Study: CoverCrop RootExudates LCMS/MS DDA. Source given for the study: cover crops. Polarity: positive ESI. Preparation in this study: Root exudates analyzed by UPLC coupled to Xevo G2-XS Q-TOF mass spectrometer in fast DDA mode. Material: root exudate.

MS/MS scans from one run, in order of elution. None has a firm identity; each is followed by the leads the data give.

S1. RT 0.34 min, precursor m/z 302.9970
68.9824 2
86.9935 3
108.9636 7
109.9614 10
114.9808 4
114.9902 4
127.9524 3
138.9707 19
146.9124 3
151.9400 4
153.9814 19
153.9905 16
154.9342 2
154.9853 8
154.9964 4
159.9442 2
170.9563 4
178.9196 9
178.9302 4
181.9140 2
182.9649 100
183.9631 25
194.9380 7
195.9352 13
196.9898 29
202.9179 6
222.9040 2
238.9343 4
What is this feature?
Reads as inorganic or metal-containing ion.

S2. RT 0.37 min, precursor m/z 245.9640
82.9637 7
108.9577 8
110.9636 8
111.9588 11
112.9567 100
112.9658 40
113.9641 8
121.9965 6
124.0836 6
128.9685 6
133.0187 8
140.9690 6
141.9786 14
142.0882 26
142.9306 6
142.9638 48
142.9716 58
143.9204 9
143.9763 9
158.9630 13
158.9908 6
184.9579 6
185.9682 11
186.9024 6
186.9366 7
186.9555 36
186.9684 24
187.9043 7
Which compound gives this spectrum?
Reads as inorganic or metal-containing ion.

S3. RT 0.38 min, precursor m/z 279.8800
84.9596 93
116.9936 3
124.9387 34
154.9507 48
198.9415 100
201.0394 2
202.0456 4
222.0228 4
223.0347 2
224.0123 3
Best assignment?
Reads as inorganic or metal-containing ion.

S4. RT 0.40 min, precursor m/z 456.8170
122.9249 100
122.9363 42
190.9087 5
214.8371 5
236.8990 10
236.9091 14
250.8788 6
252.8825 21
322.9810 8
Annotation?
Reads as inorganic or metal-containing ion.

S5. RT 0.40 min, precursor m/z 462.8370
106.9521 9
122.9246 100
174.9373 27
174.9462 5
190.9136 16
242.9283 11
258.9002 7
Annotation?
Reads as inorganic or metal-containing ion.

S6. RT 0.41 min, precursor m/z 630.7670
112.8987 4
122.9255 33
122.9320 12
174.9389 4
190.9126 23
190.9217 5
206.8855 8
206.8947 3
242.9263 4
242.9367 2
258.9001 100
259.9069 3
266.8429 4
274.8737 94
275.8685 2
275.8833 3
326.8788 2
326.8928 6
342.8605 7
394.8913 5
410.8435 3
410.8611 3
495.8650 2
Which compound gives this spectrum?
Reads as inorganic or metal-containing ion.

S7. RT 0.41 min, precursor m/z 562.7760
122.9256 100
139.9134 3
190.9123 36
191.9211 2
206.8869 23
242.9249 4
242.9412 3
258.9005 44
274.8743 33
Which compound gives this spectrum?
Reads as inorganic or metal-containing ion.

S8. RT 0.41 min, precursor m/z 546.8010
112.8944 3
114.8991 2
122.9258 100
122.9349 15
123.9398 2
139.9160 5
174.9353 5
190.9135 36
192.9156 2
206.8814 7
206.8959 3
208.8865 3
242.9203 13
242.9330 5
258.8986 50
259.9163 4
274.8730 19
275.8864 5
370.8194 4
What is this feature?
Reads as inorganic or metal-containing ion.
